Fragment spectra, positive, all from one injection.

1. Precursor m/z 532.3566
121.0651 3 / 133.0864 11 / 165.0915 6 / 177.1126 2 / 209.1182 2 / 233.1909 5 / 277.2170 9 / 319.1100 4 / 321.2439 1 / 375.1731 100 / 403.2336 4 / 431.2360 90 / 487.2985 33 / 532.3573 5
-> Neutral losses: C2H7N to 487.2985. Fragments with one fitting formula: 133.0864 C6H13O3+. Candidate ion formulas, none certain: C31H51NO4P+ 0.13. Retention 368 s.

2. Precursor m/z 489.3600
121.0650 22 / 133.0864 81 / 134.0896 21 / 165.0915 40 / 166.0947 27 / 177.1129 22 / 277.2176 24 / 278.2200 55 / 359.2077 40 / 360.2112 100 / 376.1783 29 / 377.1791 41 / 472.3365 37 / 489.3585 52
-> The ion is C26H50NO7+. What was isolated is the M+1 isotope of that ion. Retention 368 s.

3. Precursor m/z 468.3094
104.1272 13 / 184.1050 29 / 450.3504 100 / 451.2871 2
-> The ion is C22H47NO7P+. This scan alone may not settle the call. Much of the strong signal is not assigned to this ion. Retention 372 s.

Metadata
Species: Homo sapiens
Instrument: LTQ Velos ETD
Material: blood plasma
Method: LC-MS/MS lipidomics positive mode
Clinical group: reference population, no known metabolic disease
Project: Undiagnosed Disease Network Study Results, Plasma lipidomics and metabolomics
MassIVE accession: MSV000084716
